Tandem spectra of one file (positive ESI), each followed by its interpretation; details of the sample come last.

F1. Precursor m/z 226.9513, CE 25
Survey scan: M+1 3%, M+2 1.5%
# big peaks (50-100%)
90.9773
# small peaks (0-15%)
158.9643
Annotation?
Reads as salt cluster ion (C3HO4F3Na3+). RT = 0.8 min

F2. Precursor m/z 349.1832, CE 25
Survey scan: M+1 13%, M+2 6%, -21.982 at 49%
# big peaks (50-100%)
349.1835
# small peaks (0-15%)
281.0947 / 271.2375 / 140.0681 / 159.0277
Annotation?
Ion formula C14H30NaO8+; adduct and structure open. This ion alone may not settle the call. RT = 0.8 min

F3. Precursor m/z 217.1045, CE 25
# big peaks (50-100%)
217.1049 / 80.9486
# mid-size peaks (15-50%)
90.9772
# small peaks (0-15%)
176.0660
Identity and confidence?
Likely inorganic or metal-containing ion. The spectrum may be mixed. RT = 0.8 min

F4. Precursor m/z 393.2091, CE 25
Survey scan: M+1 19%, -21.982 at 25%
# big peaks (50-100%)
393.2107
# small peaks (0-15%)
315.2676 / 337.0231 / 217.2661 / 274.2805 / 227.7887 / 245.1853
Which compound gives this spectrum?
Ion formula C16H34NaO9+; adduct and structure open. This ion alone may not settle the call. RT = 0.8 min

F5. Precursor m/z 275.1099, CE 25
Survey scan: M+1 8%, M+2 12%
# big peaks (50-100%)
275.1100 [precursor]
# small peaks (0-15%)
171.0629 [C6H12NaO4+ (C4H8O3 lost)] / 215.0897 [C8H16NaO5+ (C2H4O2 lost)] / 159.0277 [C4H8NaO5+ (C6H12O2 lost)] / 80.9486 / 217.1048 [C8H18NaO5+ (C2H2O2 lost)]
Which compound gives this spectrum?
Ion formula probably C10H20NaO7+. RT = 0.8 min

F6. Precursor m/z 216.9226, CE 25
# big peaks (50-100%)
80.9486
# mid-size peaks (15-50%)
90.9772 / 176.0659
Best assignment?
Likely inorganic or metal-containing ion. The spectrum may be mixed. RT = 0.8 min

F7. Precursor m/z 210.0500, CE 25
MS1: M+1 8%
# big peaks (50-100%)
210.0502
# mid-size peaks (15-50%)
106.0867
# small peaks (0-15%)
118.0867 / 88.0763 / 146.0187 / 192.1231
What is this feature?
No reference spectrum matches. No formula scored well. RT = 0.8 min

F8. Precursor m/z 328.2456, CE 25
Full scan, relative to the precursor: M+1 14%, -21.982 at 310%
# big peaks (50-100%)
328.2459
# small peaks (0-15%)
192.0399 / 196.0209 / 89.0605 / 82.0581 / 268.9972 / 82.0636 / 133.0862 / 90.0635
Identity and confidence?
Ion formula probably C16H35NNaO4+. This ion alone may not settle the call. RT = 0.8 min

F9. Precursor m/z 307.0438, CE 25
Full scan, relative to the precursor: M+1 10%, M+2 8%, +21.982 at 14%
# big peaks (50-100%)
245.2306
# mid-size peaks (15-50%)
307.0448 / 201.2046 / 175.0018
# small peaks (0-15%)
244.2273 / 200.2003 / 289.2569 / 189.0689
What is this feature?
Ion formula probably C10H12KN4O5+. This ion alone may not settle the call. RT = 0.8 min

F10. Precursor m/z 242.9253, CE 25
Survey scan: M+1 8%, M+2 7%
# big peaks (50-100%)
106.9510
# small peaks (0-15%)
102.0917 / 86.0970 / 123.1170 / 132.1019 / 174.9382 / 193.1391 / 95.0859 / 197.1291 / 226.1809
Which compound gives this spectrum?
Reads as salt cluster ion (C3H3O6Na3K+). This scan alone may not settle the call. RT = 0.8 min

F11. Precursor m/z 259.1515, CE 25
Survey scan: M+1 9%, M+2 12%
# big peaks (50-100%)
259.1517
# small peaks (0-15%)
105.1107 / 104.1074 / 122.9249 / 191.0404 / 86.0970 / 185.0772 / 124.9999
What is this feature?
Ion formula C11H24NaO5+; adduct and structure open. This ion alone may not settle the call. RT = 0.8 min

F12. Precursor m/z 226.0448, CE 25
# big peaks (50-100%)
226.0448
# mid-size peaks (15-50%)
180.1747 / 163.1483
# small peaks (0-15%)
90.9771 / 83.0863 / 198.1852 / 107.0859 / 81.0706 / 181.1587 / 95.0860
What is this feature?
Likely inorganic or metal-containing ion. This scan alone may not settle the call. The spectrum may be mixed. RT = 0.8 min

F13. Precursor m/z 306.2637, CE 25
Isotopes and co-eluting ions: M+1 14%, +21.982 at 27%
# big peaks (50-100%)
306.2642 [precursor]
# mid-size peaks (15-50%)
244.2273 [C14H30NO2+ (C2H6O2 lost)]
# small peaks (0-15%)
200.2011 [C12H26NO+ (C4H10O3 lost)] / 288.2544 [C16H34NO3+ (H2O lost)] / 174.0388
What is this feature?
Tentatively 2-[2-[2-(2-hydroxyethoxy)ethyl-octylamino]ethoxy]ethanol, CCCCCCCCN(CCOCCO)CCOCCO (C16H35NO4, [M+H]+). RT = 0.9 min.
Ranked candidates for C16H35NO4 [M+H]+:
  2-[2-[2-(2-hydroxyethoxy)ethyl-octylamino]ethoxy]ethanol, CCCCCCCCN(CCOCCO)CCOCCO (0.67)
  other (0.33)

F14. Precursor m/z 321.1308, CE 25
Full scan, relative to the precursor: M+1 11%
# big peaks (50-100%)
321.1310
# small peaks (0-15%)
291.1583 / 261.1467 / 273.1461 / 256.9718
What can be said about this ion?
Ion formula C12H26KO7+; adduct and structure open. This ion alone may not settle the call. RT = 0.9 min

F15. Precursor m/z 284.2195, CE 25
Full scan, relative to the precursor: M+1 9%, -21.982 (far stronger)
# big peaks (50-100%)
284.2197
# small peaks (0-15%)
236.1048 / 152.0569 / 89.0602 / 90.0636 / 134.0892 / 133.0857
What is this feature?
Ion formula C14H31NNaO3+; adduct and structure open. This ion alone may not settle the call. RT = 0.9 min

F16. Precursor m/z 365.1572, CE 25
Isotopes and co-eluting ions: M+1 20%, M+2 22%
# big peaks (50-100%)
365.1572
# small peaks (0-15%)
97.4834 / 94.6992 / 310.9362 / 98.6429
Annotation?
Ion formula C14H30KO8+; adduct and structure open. This ion alone may not settle the call. RT = 0.9 min

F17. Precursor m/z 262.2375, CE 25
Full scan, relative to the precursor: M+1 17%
# big peaks (50-100%)
262.2378 [precursor]
# mid-size peaks (15-50%)
200.2010 [C12H26NO+ (C2H6O2 lost)]
# small peaks (0-15%)
244.2273 [C14H30NO2+ (H2O lost)] / 88.0762 [C4H10NO+ (C10H22O2 lost)] / 102.0918 [C5H12NO+ (C9H20O2 lost)]
What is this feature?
Tentatively 2-[2-(2-hydroxyethoxy)ethyl-octylamino]ethanol, CCCCCCCCN(CCO)CCOCCO (C14H31NO3, [M+H]+). Likely class: Organonitrogen compounds. RT = 0.9 min.
Ranked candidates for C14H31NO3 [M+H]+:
  2-[2-(2-hydroxyethoxy)ethyl-octylamino]ethanol, CCCCCCCCN(CCO)CCOCCO (0.69)
  other (0.31)

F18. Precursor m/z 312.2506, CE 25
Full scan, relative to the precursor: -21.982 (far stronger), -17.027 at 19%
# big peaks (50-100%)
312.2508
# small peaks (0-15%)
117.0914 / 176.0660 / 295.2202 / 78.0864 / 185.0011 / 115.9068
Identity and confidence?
Ion formula C16H35NNaO3+; adduct and structure open. This ion alone may not settle the call. RT = 0.9 min

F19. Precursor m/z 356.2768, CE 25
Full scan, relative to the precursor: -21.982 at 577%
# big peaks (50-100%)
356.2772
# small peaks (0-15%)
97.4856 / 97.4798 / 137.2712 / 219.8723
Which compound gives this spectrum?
Ion formula C18H39NNaO4+; adduct and structure open. This ion alone may not settle the call. RT = 0.9 min

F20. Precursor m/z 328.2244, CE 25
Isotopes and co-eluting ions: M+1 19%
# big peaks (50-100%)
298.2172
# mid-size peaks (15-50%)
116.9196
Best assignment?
Ion formula C16H35KNO3+; adduct and structure open. This ion alone may not settle the call. RT = 0.9 min

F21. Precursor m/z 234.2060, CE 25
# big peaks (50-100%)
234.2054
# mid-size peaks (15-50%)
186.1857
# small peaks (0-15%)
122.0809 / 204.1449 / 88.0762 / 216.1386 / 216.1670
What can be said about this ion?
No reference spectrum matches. Candidate ion formulas, none certain: C12H28NO3+ 0.26. Small ions: 88.0762 C4H10NO+. RT = 0.9 min

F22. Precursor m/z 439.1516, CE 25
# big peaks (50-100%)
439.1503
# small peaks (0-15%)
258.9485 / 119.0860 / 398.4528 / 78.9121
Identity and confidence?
Ion formula probably C23H28KO6+. This ion alone may not settle the call. RT = 0.9 min

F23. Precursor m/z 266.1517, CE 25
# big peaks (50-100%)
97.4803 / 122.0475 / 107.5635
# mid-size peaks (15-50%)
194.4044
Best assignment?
Ion formula C13H25KNO2+; adduct and structure open. This ion alone may not settle the call. Much of the strong signal is not assigned to this ion. RT = 0.9 min

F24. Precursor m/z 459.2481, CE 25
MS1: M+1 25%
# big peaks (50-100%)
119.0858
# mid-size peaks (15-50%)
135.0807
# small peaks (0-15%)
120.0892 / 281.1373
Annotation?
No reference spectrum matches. Candidate ion formulas, none certain: C25H35N2O6+ 0.20. Small ions: 135.0807 C9H11O+, 119.0858 C9H11+. RT = 0.9 min

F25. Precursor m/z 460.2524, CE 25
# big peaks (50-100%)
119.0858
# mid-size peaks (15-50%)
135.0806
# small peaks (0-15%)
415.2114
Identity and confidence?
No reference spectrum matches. No formula scored well. Small ions: 135.0806 C9H11O+, 119.0858 C9H11+. The spectrum may be mixed. RT = 0.9 min

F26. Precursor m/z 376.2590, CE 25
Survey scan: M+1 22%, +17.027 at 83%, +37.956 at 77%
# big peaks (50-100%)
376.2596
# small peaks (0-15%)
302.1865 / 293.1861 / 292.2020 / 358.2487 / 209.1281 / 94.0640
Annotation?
Ion formula C21H34N3O3+; adduct and structure open. RT = 1.0 min

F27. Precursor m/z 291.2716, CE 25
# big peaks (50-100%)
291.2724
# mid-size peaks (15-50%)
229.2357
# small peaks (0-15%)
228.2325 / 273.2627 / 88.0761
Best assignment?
Ion formula probably C16H36NO3+. What was isolated is the M+1 isotope of that ion. RT = 1.0 min

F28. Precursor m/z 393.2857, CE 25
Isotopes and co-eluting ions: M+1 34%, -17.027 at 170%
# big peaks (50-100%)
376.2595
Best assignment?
Ion formula probably C21H37N4O3+. RT = 1.0 min

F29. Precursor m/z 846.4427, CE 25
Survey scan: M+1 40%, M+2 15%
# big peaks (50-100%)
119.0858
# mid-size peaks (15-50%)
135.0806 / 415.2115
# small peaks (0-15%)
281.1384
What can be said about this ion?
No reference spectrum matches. No formula scored well. Small ions: 135.0806 C9H11O+, 119.0858 C9H11+. RT = 1.0 min

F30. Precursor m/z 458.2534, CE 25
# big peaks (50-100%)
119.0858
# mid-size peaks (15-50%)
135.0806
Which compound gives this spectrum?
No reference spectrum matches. No formula scored well. Small ions: 135.0806 C9H11O+, 119.0858 C9H11+. RT = 1.0 min

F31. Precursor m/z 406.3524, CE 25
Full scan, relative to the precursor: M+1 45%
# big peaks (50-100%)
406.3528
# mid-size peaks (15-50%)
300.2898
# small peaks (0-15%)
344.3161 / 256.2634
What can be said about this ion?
Ion formula probably C22H48NO5+. RT = 1.0 min

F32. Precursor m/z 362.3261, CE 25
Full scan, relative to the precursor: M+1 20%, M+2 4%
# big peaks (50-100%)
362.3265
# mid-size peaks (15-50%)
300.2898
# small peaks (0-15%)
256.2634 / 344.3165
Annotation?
Ion formula C20H44NO4+; adduct and structure open. RT = 1.0 min

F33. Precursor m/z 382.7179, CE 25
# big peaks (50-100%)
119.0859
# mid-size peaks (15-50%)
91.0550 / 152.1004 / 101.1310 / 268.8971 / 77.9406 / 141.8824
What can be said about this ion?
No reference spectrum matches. No formula scored well. Small ions: 119.0859 C9H11+, 91.0550 C7H7+. RT = 1.0 min

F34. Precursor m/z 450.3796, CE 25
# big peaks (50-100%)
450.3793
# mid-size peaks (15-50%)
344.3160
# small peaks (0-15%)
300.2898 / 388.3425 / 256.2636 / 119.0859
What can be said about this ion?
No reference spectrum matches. No formula scored well. RT = 1.0 min

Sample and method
MS platform: Thermo Q Exactive Orbitrap
Sample: run type: pooled QC; method: positive ion mode; chromatography: Reversed phase; ACQUITY UPLC CSH C18 (150 x 2.1mm,1.7um); sample source: Renal cancer cells (RCC4) Factor Value[Ion
Title: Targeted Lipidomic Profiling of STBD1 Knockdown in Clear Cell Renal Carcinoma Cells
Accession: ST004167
